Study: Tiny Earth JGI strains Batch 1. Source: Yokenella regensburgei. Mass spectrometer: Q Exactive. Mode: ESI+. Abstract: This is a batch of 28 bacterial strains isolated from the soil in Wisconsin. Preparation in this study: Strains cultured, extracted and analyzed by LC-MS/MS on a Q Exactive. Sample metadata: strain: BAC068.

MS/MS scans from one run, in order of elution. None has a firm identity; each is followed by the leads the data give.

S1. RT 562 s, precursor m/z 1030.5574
138.0763;1.0
183.1496;1.4 <C10H19N2O+>
212.1035;1.4 <C9H14N3O3+>
217.2434;1.0
229.1555;1.8 <C11H21N2O3+>
235.1200;1.0
319.1750;3.7
322.7755;1.0
347.1699;3.6
365.1808;1.7
375.2375;5.7
432.2589;8.5
447.2223;1.5
459.2702;1.2
464.2486;2.0
561.3021;24.7
568.3097;1.6
589.2972;14.5
602.8410;1.1
674.3877;5.5
701.3975;1.2
773.4554;7.9
915.5299;3.9 <C42H72N10NaO11+>
916.5132;10.9
941.5449;23.5 <C44H74N10NaO11+ loss of C2H3NO3>
995.2457;1.0
1013.5297;30.0 <C46H74N10NaO14+ loss of NH3>
1030.5564;100.0 <precursor>
What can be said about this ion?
Tentative composition C46H77N11NaO14+.

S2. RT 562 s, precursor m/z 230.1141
70.0660;100.0 <C4H8N+>
71.0693;9.5
133.0612;6.1 <C4H9N2O3+ loss of C5H7NO>
182.1014;2.0
213.0876;7.0 <C9H13N2O4+ loss of NH3>
230.1141;14.1 <precursor>
Identity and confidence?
[M+H]+ of C9H15N3O4; a weak lead is prolylasparagine, NC(=O)CC(NC(=O)C1CCCN1)C(=O)O or something close to it.
Candidates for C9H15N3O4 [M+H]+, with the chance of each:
  prolylasparagine, NC(=O)CC(NC(=O)C1CCCN1)C(=O)O (0.69)
  not listed (0.31)

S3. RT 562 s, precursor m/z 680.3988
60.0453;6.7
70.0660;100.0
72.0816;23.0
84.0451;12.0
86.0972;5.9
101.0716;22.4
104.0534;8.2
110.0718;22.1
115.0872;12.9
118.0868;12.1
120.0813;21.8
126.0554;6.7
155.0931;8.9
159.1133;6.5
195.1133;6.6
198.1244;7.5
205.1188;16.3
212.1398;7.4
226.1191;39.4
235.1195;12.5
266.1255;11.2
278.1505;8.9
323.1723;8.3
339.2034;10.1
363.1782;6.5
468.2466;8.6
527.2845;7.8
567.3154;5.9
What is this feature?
Small ions: 159.1133 C7H15N2O2+, 155.0931 C6H11N4O+, 126.0554 C6H8NO2+, 120.0813 C8H10N+, 118.0868 C5H12NO2+, 115.0872 C5H11N2O+, 110.0718 C5H8N3+, 101.0716 C4H9N2O+, 86.0972 C5H12N+, 84.0451 C4H6NO+. Often a marker: 120.0813 (phenylalanine immonium), 110.0718 (histidine immonium); isomers are possible. No formula scored well. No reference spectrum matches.

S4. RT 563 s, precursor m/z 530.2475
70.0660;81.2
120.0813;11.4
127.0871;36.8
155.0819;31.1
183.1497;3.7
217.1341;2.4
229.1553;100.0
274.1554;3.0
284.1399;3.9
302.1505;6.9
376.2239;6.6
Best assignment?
Small ions: 155.0819 C7H11N2O2+, 127.0871 C6H11N2O+, 120.0813 C8H10N+. No formula scored well. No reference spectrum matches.

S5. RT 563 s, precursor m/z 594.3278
70.0660;47.3 <C4H8N+>
72.0816;3.8 <C4H10N+>
84.0451;1.8
84.0816;1.6
86.0972;9.0 <C5H12N+>
116.0714;1.5
120.0812;2.1
127.0870;3.6 <C6H11N2O+>
136.0761;6.0 <C8H10NO+>
138.0530;3.4 <C5H9NNaO2+>
155.0819;14.0 <C7H11N2O2+>
183.1498;16.1 <C10H19N2O+>
211.1448;1.5
217.1343;3.8 <C13H17N2O+>
229.1552;1.9
230.1143;9.3 <C9H16N3O4+>
237.1216;7.9 <C10H18N2NaO3+>
240.1713;3.2 <C12H22N3O2+>
245.1288;1.5
252.1349;4.8 <C12H18N3O3+>
317.1458;3.0 <C12H21N4O6+>
334.1744;38.9
337.2241;13.8 <C17H29N4O3+>
365.2196;10.6 <C18H29N4O4+>
382.1750;5.3 <C19H25N3NaO4+>
435.2377;9.2 <C23H32N4NaO3+>
481.2434;71.5 <C24H34N4NaO5+>
594.3278;100.0 <precursor>
Identity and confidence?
Tentative composition C30H45N5NaO6+.

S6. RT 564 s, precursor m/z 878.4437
70.0660;100.0 <C4H8N+>
86.0972;17.4 <C5H12N+>
101.0715;6.6 <C4H9N2O+>
110.0718;15.4 <C5H8N3+>
120.0813;27.6 <C8H10N+>
127.0870;7.4 <C6H11N2O+>
132.0771;10.8 <C4H10N3O2+>
136.0760;16.8 <C8H10NO+>
155.0819;27.6 <C7H11N2O2+>
183.1499;27.8 <C10H19N2O+>
211.1446;18.0 <C11H19N2O2+>
215.1396;48.1 <C10H19N2O3+>
226.0829;12.5 <C9H12N3O4+>
233.1291;26.9 <C13H17N2O2+>
243.1093;31.3
252.1100;6.5 <C10H14N5O3+>
252.1348;6.5 <C12H18N3O3+>
261.1244;21.4 <C14H17N2O3+>
316.1870;19.4
337.2249;10.7 <C17H29N4O3+>
365.2197;8.6 <C18H29N4O4+>
373.1512;7.6
376.1877;8.4 <C19H26N3O5+>
390.1778;34.1
470.2613;17.0
471.2657;15.3 <C30H35N2O3+>
503.2624;11.1
878.4489;29.4 <precursor>
What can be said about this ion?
Ion C43H60N9O11+, likely [M+H]+ of C43H59N9O11; structure open.

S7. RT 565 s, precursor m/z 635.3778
70.0660;26.5 <C4H8N+>
72.0816;2.9
74.0608;3.3
84.0815;25.4 <C5H10N+>
86.0972;6.8 <C5H12N+>
98.0971;24.8 <C6H12N+>
120.0813;3.3
129.1027;6.3 <C6H13N2O+>
139.0870;2.4
167.1548;100.0 <C10H19N2+>
183.1134;2.9
195.1498;55.6 <C11H19N2O+>
211.1083;9.9 <C10H15N2O3+>
223.1447;90.4 <C12H19N2O2+>
226.1194;2.7
231.1347;9.1 <C10H19N2O4+>
320.1974;9.0 <C17H26N3O3+>
328.1873;27.5 <C15H26N3O5+>
407.2299;3.4
413.2409;3.9
425.2406;58.0 <C20H33N4O6+>
635.3784;22.3 <precursor>
What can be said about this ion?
Ion C31H51N6O8+, likely [M+H]+ of C31H50N6O8; structure open.

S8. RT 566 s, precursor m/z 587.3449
70.0660;100.0 <C4H8N+>
72.0816;4.9 <C4H10N+>
86.0973;7.0 <C5H12N+>
120.0814;3.5
183.1500;3.6
184.1337;46.7 <C10H18NO2+>
212.1287;64.7 <C11H18NO3+>
217.1350;2.9
229.1552;5.8 <C11H21N2O3+>
309.1822;6.7 <C16H25N2O4+>
473.2782;4.0 <C25H37N4O5+>
Which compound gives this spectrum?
Ion C31H47N4O7+, likely [M+H]+ of C31H46N4O7; structure open.

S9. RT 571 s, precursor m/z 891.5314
70.0660;100.0 <C4H8N+>
84.0451;9.9 <C4H6NO+>
86.0971;14.4 <C5H12N+>
101.0716;19.6 <C4H9N2O+>
115.0871;7.6 <C5H11N2O+>
120.0813;9.6 <C8H10N+>
136.0762;10.1 <C8H10NO+>
155.0817;17.8 <C7H11N2O2+>
183.1497;33.8 <C10H19N2O+>
198.1245;7.6 <C9H16N3O2+>
211.1447;16.4 <C11H19N2O2+>
226.1192;46.4 <C10H16N3O3+>
229.1551;51.3 <C11H21N2O3+>
233.1291;7.7 <C13H17N2O2+>
243.1096;11.6 <C9H15N4O4+>
326.2082;70.1 <C16H28N3O4+>
337.2243;11.5
340.1623;39.1
365.2194;8.0
408.2251;8.0
425.2525;15.6
436.2201;7.2
453.2467;47.9
484.2775;16.4
538.3356;24.6
549.3049;10.7
566.3317;61.8
891.5322;23.7 <precursor>
What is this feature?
[M+H]+ of C42H70N10O11; a weak lead is CCC(C)C(NC(=O)C(CC(N)=O)NC(=O)C(CCC(N)=O)NC(=O)C1CCCN1C(=O)C(N)CC(C)C)C(=O)N1CCCC1C(=O)N1CCCC1C(=O)NC(CC(C)C)C(=O)O or something close to it. This scan alone may not settle the call.
Candidates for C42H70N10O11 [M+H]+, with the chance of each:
  CCC(C)C(NC(=O)C(CC(N)=O)NC(=O)C(CCC(N)=O)NC(=O)C1CCCN1C(=O)C(N)CC(C)C)C(=O)N1CCCC1C(=O)N1CCCC1C(=O)NC(CC(C)C)C(=O)O (0.10)
  not listed (0.90)

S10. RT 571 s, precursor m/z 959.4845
70.0660;83.2 <C4H8N+>
86.0972;22.8 <C5H12N+>
120.0813;60.9 <C8H10N+>
167.0821;17.2 <C8H11N2O2+>
183.1499;56.9 <C10H19N2O+>
184.1090;8.5 <C8H14N3O2+>
189.1241;4.8 <C8H17N2O3+>
195.0773;12.0 <C9H11N2O3+>
211.1445;29.0 <C11H19N2O2+>
212.1036;64.5 <C9H14N3O3+>
217.0980;4.1 <C12H13N2O2+>
235.1086;4.7 <C12H15N2O3+>
245.1293;4.2 <C14H17N2O2+>
286.1768;84.7 <C13H24N3O4+>
309.1570;13.0 <C14H21N4O4+>
332.1244;15.1
350.1354;29.0 <C16H20N3O6+>
394.2458;4.0
400.2195;8.2
405.2139;4.7
422.2411;12.9
435.2252;10.5
463.2201;11.4
497.2729;100.0
674.3154;11.4
771.3684;4.4
884.4580;4.3
959.4857;19.2 <precursor>
What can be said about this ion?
Ion C44H67N10O14+, likely [M+H]+ of C44H66N10O14; structure open.

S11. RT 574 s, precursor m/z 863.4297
70.0660;100.0 <C4H8N+>
72.0817;4.1 <C4H10N+>
86.0973;4.0 <C5H12N+>
120.0814;36.8 <C8H10N+>
141.1027;25.8 <C7H13N2O+>
169.0977;41.2 <C8H13N2O2+>
183.1498;7.1 <C10H19N2O+>
199.1084;34.7 <C9H15N2O3+>
217.1340;16.4 <C13H17N2O+>
219.1498;4.2 <C13H19N2O+>
223.1083;10.4 <C11H15N2O3+>
227.1032;94.3 <C10H15N2O4+>
245.1293;20.0 <C14H17N2O2+>
247.1449;7.9 <C14H19N2O2+>
298.1561;9.0 <C17H20N3O2+>
298.1757;6.0
316.1650;11.7
326.1718;63.5 <C15H24N3O5+>
374.1734;13.0
445.2451;7.6
473.2401;11.0
542.2606;7.9
548.2732;39.1 <C26H38N5O8+>
613.3384;8.4
641.3300;24.1
695.3433;6.8
788.4034;5.9
863.4315;42.0 <precursor>
Best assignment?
Ion C43H59N8O11+, likely [M+H]+ of C43H58N8O11; structure open.

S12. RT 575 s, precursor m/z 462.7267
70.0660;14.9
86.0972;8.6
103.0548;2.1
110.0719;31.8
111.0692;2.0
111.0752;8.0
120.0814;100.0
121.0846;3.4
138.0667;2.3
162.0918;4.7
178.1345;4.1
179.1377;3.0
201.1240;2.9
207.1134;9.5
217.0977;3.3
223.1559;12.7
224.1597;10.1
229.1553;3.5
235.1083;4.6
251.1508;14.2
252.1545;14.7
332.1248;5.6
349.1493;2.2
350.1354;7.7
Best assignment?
Small ions: 120.0814 C8H10N+, 110.0719 C5H8N3+, 86.0972 C5H12N+. Often a marker: 120.0814 (phenylalanine immonium), 110.0719 (histidine immonium); isomers are possible. No formula scored well. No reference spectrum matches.

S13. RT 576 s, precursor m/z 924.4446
70.0659;4.8 <C4H8N+>
155.0432;2.1
229.1556;1.4
235.0688;1.4
250.1535;1.7
252.0963;4.8
300.1327;1.5
319.1752;7.2 <C14H24N4NaO3+>
347.1701;7.8 <C15H24N4NaO4+>
348.1537;5.3
349.1495;8.0 <C14H22N4NaO5+>
365.1806;9.5
372.1178;6.3
462.2335;35.8
530.2579;1.3
569.2578;1.3
575.3186;37.6
577.2566;1.2
584.4482;1.3
599.2828;1.6
631.1890;1.2
651.2760;1.4
668.3062;2.3
690.3410;1.5
811.3597;13.9
894.4197;1.5
906.4381;2.0 <C42H61N9NaO12+ loss of H2O>
924.4451;100.0 <precursor>
What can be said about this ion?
Ion C42H63N9NaO13+, likely [M+Na]+ of C42H63N9O13; structure open.

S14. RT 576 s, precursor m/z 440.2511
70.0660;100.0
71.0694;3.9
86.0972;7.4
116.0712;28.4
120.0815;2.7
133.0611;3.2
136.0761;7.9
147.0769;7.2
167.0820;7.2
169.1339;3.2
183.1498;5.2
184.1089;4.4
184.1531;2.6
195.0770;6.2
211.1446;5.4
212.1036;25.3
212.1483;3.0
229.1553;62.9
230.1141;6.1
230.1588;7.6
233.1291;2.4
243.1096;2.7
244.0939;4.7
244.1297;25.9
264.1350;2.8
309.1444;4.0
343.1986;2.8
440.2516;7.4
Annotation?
Small ions: 167.0820 C8H11N2O2+, 147.0769 C5H11N2O3+, 136.0761 C8H10NO+, 116.0712 C5H10NO2+, 86.0972 C5H12N+. No formula scored well. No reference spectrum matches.

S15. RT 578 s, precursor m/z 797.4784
70.0660;78.5 <C4H8N+>
72.0817;9.0 <C4H10N+>
84.0452;15.8 <C4H6NO+>
86.0972;21.5 <C5H12N+>
101.0716;61.8 <C4H9N2O+>
102.0555;7.2 <C4H8NO2+>
115.0872;15.1 <C5H11N2O+>
169.1341;21.7 <C9H17N2O+>
197.1291;29.9 <C10H17N2O2+>
198.1244;13.8 <C9H16N3O2+>
214.1559;8.1 <C10H20N3O2+>
215.1398;5.3 <C10H19N2O3+>
225.1245;6.8 <C11H17N2O3+>
226.1193;100.0 <C10H16N3O3+>
242.1505;9.9 <C11H20N3O3+>
243.1344;12.5 <C11H19N2O4+>
307.1770;14.3
325.1880;33.1 <C15H25N4O4+>
339.2036;41.2
371.1939;10.6 <C16H27N4O6+>
410.2779;12.5 <C20H36N5O4+>
438.2722;20.5
468.2466;39.3
567.3152;40.3 <C26H43N6O8+>
581.3315;9.7 <C27H45N6O8+>
652.4039;6.4 <C31H54N7O8+>
680.3997;24.1 <C32H54N7O9+>
797.4790;53.3 <precursor>
Annotation?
Ion C37H65N8O11+, likely [M+H]+ of C37H64N8O11; structure open.

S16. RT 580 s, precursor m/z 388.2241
70.0660;100.0 <C4H8N+>
84.0815;8.5 <C5H10N+>
86.0972;2.7
88.0401;4.2 <C3H6NO2+>
98.0971;2.6
120.0814;49.6 <C8H10N+>
132.0813;75.4 <C9H10N+>
144.1025;2.4
201.1393;51.7 <C13H17N2+>
229.1342;23.3 <C14H17N2O+>
257.1292;30.3 <C15H17N2O2+>
291.1709;28.1 <C16H23N2O3+ loss of C5H7NO>
388.2241;24.4 <precursor>
What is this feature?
Tentative composition C21H30N3O4+.

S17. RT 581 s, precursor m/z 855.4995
70.0660;46.6 <C4H8N+>
72.0816;26.7 <C4H10N+>
98.0607;4.8 <C5H8NO+>
120.0813;2.1
126.0555;5.4 <C6H8NO2+>
169.1342;13.1 <C9H17N2O+>
171.1134;4.3 <C8H15N2O2+>
195.1134;4.3 <C10H15N2O2+>
197.1290;20.5 <C10H17N2O2+>
199.1082;15.0 <C9H15N2O3+>
199.1449;3.8
236.1400;2.6
263.1395;56.2 <C14H19N2O3+>
280.1653;8.2
296.1978;12.3 <C15H26N3O3+>
298.1767;35.6 <C14H24N3O4+>
360.1926;100.0 <C19H26N3O4+>
369.2510;8.1 <C18H33N4O4+>
397.2456;27.4
459.2613;4.5
468.3197;4.9
478.3028;4.6
496.3144;29.3
Annotation?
[M+H]+ of C43H66N8O10; a weak lead is CC(C)C(NC(=O)C(NC(=O)C1CCCN1C(=O)C(N)C(C)O)C(C)C)C(=O)NC(C(=O)N1CCCC1C(=O)N1CCCC1C(=O)NC(Cc1ccccc1)C(=O)O)C(C)C or something close to it.
Candidates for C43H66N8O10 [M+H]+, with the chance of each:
  CC(C)C(NC(=O)C(NC(=O)C1CCCN1C(=O)C(N)C(C)O)C(C)C)C(=O)NC(C(=O)N1CCCC1C(=O)N1CCCC1C(=O)NC(Cc1ccccc1)C(=O)O)C(C)C (0.51)
  not listed (0.49)

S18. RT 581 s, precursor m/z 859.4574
70.0660;62.9 <C4H8N+>
72.0818;3.5
84.8797;3.3
102.9109;3.4
115.0873;5.0 <C5H11N2O+>
120.0815;6.5 <C8H10N+>
129.1029;4.1 <C6H13N2O+>
137.1768;3.2
138.9949;4.1
169.0978;4.3 <C8H13N2O2+>
173.1292;5.2 <C8H17N2O2+>
180.1141;3.7
183.1130;4.1 <C9H15N2O2+>
199.1084;21.5 <C9H15N2O3+>
201.1243;8.0 <C9H17N2O3+>
217.1341;27.9 <C13H17N2O+>
227.1031;39.2 <C10H15N2O4+>
229.1192;14.9 <C10H17N2O4+>
245.1143;5.9 <C10H17N2O5+>
245.1298;15.8 <C14H17N2O2+>
254.1512;4.1 <C12H20N3O3+>
288.1711;4.1 <C16H22N3O2+>
316.1663;7.4 <C17H22N3O3+>
344.1820;100.0 <C15H26N3O6+>
357.3643;3.7
491.2518;4.9
588.3039;34.2
659.3423;5.2 <C32H47N6O9+>
Which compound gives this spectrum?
Ion C41H63N8O12+, likely [M+H]+ of C41H62N8O12; structure open.

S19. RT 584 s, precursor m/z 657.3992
70.0660;44.2 <C4H8N+>
72.0816;11.2 <C4H10N+>
86.0972;2.6
98.0608;3.9
120.0814;3.3
126.0554;4.6 <C6H8NO2+>
147.0767;2.5
166.0866;2.5
169.1342;4.3 <C9H17N2O+>
171.1496;9.4 <C9H19N2O+>
195.1139;4.4 <C10H15N2O2+>
197.1291;6.6 <C10H17N2O2+>
199.1446;13.9 <C10H19N2O2+>
244.1299;4.7 <C10H18N3O4+>
263.1397;60.9 <C14H19N2O3+>
296.1973;2.7
360.1926;100.0 <C19H26N3O4+>
459.2610;4.1 <C24H35N4O5+>
Best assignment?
[M+H]+ of C34H52N6O7; a weak lead is CC(C)C(N)C(=O)NC(C(=O)NC(C(=O)N1CCCC1C(=O)N1CCCC1C(=O)NC(Cc1ccccc1)C(=O)O)C(C)C)C(C)C or something close to it. Class: Polypeptides.
Candidates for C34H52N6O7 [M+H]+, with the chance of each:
  CC(C)C(N)C(=O)NC(C(=O)NC(C(=O)N1CCCC1C(=O)N1CCCC1C(=O)NC(Cc1ccccc1)C(=O)O)C(C)C)C(C)C (0.68)
  not listed (0.32)
